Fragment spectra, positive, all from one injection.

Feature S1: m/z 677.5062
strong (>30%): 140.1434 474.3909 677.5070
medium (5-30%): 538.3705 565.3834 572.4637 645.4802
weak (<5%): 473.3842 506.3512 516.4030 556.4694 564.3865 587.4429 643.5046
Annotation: Tentative formulas, best first: C37H70N2NaO7+ (score 0.20, explains 90%). Mass differences fit CH4O to 645.4802. Fragments with one fitting formula: 140.1434 C9H18N+. Elutes at 11.4 min.

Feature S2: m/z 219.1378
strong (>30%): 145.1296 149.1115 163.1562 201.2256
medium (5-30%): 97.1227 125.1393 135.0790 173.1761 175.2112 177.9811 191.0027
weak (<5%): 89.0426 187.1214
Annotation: Composition C14H19O2+; not identified further. A better scan would help confirm this. Some main peaks are unassigned, so the spectrum may be mixed. Elutes at 11.4 min.

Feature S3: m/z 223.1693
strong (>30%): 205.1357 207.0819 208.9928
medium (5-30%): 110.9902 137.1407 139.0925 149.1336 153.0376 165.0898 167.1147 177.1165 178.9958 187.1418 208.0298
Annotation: Composition C14H23O2+; not identified further. A better scan would help confirm this. Some main peaks are unassigned, so the spectrum may be mixed. Elutes at 11.6 min.

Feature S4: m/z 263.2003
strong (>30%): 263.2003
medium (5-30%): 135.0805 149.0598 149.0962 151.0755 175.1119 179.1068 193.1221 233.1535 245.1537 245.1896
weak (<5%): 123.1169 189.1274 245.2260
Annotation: Best ion formula, uncertain: C17H27O2+. Elutes at 11.6 min.
Peaks: 123.1169: C9H15+ | 135.0805: C9H11O+ | 149.0598: C9H9O2+ | 149.0962: C10H13O+ | 151.0755: C9H11O2+ | 175.1119: C12H15O+ | 179.1068: C11H15O2+ | 189.1274: C13H17O+ | 193.1221: C12H17O2+ | 233.1535: C15H21O2+ | 245.1896: C17H25O+ | 263.2003: precursor

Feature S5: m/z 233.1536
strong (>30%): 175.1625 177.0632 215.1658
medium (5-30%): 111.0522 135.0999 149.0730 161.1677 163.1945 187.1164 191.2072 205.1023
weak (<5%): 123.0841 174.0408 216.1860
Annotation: Composition C15H21O2+; not identified further. A better scan would help confirm this. Some main peaks are unassigned, so the spectrum may be mixed. Elutes at 11.7 min.

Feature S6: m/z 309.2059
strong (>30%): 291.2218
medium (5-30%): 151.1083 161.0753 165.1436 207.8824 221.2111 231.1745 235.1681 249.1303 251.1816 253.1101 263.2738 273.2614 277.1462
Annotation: Composition C18H29O4+; not identified further. A better scan would help confirm this. Some main peaks are unassigned, so the spectrum may be mixed. Elutes at 11.8 min.

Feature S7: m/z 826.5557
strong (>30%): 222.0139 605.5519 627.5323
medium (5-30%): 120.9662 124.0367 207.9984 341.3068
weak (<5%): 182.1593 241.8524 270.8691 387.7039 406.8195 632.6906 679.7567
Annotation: Best ion formula, uncertain: C43H82NNaO10P+. Elutes at 11.9 min.
Chance of each structure for C43H82NO10P [M+Na]+: CCCCCCCCC=CCCCCCCCC(=O)OC(COC(=O)CCCCCCCCCCCCCCCCC)COP(=O)(O)OCCNCC(=O)O, p=7% | PT(18:0/18:1(9Z)), CCCCCCCCC=CCCCCCCCC(=O)OC(COC(=O)CCCCCCCCCCCCCCCCC)COP(=O)(O)OC(C)C(N)C(=O)O, p=6% | none of these, p=87%
Peaks: 124.0367: C4H7NNaO2+ | 207.9984: C3H8NNaO6P+ | 222.0139: C4H10NNaO6P+ | 605.5519: C39H73O4+

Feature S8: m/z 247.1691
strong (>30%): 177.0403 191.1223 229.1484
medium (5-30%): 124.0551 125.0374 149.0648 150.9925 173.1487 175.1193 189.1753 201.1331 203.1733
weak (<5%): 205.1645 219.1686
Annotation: Composition C16H23O2+; not identified further. A better scan would help confirm this. Some main peaks are unassigned, so the spectrum may be mixed. Elutes at 12.0 min.

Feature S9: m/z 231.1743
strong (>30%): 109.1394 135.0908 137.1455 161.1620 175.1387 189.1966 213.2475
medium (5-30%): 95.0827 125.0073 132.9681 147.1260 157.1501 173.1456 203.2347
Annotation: Composition C16H23O+; not identified further. A better scan would help confirm this. Some main peaks are unassigned, so the spectrum may be mixed. Elutes at 12.1 min.

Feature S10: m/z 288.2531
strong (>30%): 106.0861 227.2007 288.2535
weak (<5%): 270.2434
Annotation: Likely Lauryl diethanolamide, CCCCCCCCCCCC(=O)N(CCO)CCO or a close isomer (C16H33NO3, [M+H]+). Class: Fatty Acyls. Elutes at 12.4 min.
Chance of each structure for C16H33NO3 [M+H]+: Lauryl diethanolamide, CCCCCCCCCCCC(=O)N(CCO)CCO, p=43% | none of these, p=57%
Peaks: 106.0861: C4H12NO2+ | 227.2007: C14H27O2+ | 270.2434: C16H32NO2+ | 288.2535: precursor

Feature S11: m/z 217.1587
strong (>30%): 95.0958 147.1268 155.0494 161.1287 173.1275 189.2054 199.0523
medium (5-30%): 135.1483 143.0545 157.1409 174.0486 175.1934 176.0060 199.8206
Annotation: Composition C15H21O+; not identified further. A better scan would help confirm this. Some main peaks are unassigned, so the spectrum may be mixed. Elutes at 12.5 min.

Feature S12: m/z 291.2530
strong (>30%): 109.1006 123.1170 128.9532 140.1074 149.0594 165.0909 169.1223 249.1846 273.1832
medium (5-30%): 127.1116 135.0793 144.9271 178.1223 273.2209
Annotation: No confident match or formula. Elutes at 12.6 min.

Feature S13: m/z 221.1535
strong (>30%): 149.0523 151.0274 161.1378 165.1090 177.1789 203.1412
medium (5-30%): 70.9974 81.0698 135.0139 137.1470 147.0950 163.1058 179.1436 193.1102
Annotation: Best ion formula, uncertain: C14H21O2+. Some main peaks are unassigned, so the spectrum may be mixed. Elutes at 12.7 min.

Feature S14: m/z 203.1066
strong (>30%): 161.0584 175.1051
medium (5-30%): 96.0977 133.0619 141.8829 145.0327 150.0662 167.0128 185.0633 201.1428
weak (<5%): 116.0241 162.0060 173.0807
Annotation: Composition C13H15O2+; not identified further. A better scan would help confirm this. Elutes at 12.8 min.

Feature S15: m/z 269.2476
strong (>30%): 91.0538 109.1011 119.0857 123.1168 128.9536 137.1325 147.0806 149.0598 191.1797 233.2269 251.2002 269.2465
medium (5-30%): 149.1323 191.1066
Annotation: C17H33O2+; most likely C17H32O2 as [M+H]+. No structure assigned. Elutes at 12.8 min.
Peaks: 91.0538: C7H7+ | 109.1011: C8H13+ | 119.0857: C9H11+ | 123.1168: C9H15+ | 137.1325: C10H17+ | 191.1797: C14H23+ | 233.2269: C17H29+ | 269.2465: precursor

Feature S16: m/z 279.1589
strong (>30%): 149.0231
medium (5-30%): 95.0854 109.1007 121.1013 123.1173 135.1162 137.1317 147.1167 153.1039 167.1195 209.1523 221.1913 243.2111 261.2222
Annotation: C16H23O4+; most likely C16H22O4 as [M+H]+. No structure assigned. Class: Benzene and substituted derivatives. Elutes at 13.0 min.
Chance of each structure for C16H22O4 [M+H]+: Dibutyl phthalate, CCCCOC(=O)c1ccccc1C(=O)OCCCC, p=30% | Diisobutyl phthalate, CC(C)COC(=O)c1ccccc1C(=O)OCC(C)C, p=10% | MEHP, CCCCC(CC)COC(=O)c1ccccc1C(=O)O, p=4% | none of these, p=56%
Peaks: 95.0854: C7H11+ | 109.1007: C8H13+ | 121.1013: C9H13+ | 123.1173: C9H15+ | 135.1162: C10H15+ | 137.1317: C10H17+ | 147.1167: C11H15+ | 149.0231: C8H5O3+

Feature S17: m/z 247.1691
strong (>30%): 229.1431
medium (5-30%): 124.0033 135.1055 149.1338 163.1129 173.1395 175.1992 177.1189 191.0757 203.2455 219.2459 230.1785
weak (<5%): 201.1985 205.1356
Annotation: Composition C16H23O2+; not identified further. A better scan would help confirm this. Some main peaks are unassigned, so the spectrum may be mixed. Elutes at 13.1 min.

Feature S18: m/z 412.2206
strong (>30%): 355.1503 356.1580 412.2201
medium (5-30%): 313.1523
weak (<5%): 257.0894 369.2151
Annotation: Best ion formula, uncertain: C21H31N3NaO4+. Another ion of the same compound would help confirm this. Elutes at 13.1 min.
Peaks: 257.0894: C12H14N2NaO3+ | 313.1523: C16H22N2NaO3+ | 355.1503: C17H22N3NaO4+• | 356.1580: C17H23N3NaO4+ | 412.2201: precursor

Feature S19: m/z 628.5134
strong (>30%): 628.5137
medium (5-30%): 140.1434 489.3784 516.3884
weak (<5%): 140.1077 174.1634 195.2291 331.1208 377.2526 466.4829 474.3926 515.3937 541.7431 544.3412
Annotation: Tentative formulas, best first: C36H70NO7+ (score 0.77, explains 67%). Under C36H70NO7+: fragment formulas: 516.3884 C28H54NO7+, 515.3937 C29H55O7+, 489.3784 C27H53O7+, 377.2526 C19H37O7+, 140.1434 C9H18N+, 140.1077 C8H14NO+. Elutes at 13.2 min.

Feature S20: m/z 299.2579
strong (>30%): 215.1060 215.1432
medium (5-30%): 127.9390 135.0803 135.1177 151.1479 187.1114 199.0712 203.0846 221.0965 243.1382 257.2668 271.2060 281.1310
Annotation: Best ion formula, uncertain: C18H35O3+. A better scan would help confirm this. Elutes at 13.5 min.

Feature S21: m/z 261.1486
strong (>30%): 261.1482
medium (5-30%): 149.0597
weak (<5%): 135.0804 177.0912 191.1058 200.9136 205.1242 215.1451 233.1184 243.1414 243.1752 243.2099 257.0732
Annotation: Best ion formula, uncertain: C16H21O3+. Another ion of the same compound would help confirm this. Elutes at 13.6 min.

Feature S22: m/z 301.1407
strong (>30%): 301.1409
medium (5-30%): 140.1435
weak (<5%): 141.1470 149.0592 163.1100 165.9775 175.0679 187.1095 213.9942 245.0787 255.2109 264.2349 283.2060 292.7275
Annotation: Best ion formula, uncertain: C16H22NaO4+. Elutes at 13.8 min.

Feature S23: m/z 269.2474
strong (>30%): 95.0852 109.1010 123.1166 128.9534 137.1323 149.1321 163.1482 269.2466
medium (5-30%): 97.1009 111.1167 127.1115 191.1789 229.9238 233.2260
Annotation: C17H33O2+; most likely C17H32O2 as [M+H]+. No structure assigned. Elutes at 13.8 min.
Peaks: 95.0852: C7H11+ | 97.1009: C7H13+ | 109.1010: C8H13+ | 111.1167: C8H15+ | 123.1166: C9H15+ | 127.1115: C8H15O+ | 137.1323: C10H17+ | 191.1789: C14H23+ | 233.2260: C17H29+ | 269.2466: precursor

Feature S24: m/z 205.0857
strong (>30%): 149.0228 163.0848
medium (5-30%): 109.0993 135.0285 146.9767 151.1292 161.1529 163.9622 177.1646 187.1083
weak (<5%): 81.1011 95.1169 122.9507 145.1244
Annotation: Best ion formula, uncertain: C12H13O3+. Some main peaks are unassigned, so the spectrum may be mixed. Elutes at 13.9 min.

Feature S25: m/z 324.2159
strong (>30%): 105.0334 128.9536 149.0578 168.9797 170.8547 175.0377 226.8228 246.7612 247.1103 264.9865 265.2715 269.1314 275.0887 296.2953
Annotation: Best ion formula, uncertain: C18H30NO4+. Some main peaks are unassigned, so the spectrum may be mixed. Elutes at 14.0 min.

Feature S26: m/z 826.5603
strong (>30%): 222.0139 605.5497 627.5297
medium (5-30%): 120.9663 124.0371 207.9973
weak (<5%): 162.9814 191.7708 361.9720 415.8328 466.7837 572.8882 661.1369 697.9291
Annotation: Best ion formula, uncertain: C43H82NNaO10P+. Elutes at 14.2 min.
Chance of each structure for C43H82NO10P [M+Na]+: CCCCCCCCC=CCCCCCCCC(=O)OC(COC(=O)CCCCCCCCCCCCCCCCC)COP(=O)(O)OCCNCC(=O)O, p=7% | PT(18:0/18:1(9Z)), CCCCCCCCC=CCCCCCCCC(=O)OC(COC(=O)CCCCCCCCCCCCCCCCC)COP(=O)(O)OC(C)C(N)C(=O)O, p=6% | none of these, p=87%
Peaks: 124.0371: C4H7NNaO2+ | 207.9973: C3H8NNaO6P+ | 222.0139: C4H10NNaO6P+ | 627.5297: C39H72NaO4+

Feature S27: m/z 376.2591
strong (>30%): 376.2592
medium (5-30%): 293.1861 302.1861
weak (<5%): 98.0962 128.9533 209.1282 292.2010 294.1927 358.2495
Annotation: Tentatively CC(C)(C)C(=O)Nc1cc(NC(=O)C(C)(C)C)cc(NC(=O)C(C)(C)C)c1 or a related isomer (C21H33N3O3, [M+H]+). Elutes at 14.3 min.
Chance of each structure for C21H33N3O3 [M+H]+: CC(C)(C)C(=O)Nc1cc(NC(=O)C(C)(C)C)cc(NC(=O)C(C)(C)C)c1, p=44% | none of these, p=56%
Peaks: 98.0962: C6H12N+ | 209.1282: C11H17N2O2+ | 292.2010: C16H26N3O2+ | 293.1861: C16H25N2O3+ | 302.1861: C17H24N3O2+ | 358.2495: C21H32N3O2+ | 376.2592: precursor

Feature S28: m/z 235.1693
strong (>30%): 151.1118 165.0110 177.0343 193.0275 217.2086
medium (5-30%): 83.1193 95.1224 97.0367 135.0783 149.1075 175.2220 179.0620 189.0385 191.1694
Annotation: Best ion formula, uncertain: C15H23O2+. A better scan would help confirm this. Some main peaks are unassigned, so the spectrum may be mixed. Elutes at 14.4 min.

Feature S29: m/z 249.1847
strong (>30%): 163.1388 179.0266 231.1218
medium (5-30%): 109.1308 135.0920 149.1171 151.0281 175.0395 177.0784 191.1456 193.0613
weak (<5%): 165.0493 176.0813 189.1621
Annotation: Composition C16H25O2+; not identified further. A better scan would help confirm this. Some main peaks are unassigned, so the spectrum may be mixed. Elutes at 14.5 min.

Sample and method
Species: Homo sapiens
Acquired on: LTQ Orbitrap Velos
Sample: material: Calu-3 2B4 cells; method: lipidomics, positive mode; time: 0 hours; treatment: MERS-CoV delta4b mutant infection
Title: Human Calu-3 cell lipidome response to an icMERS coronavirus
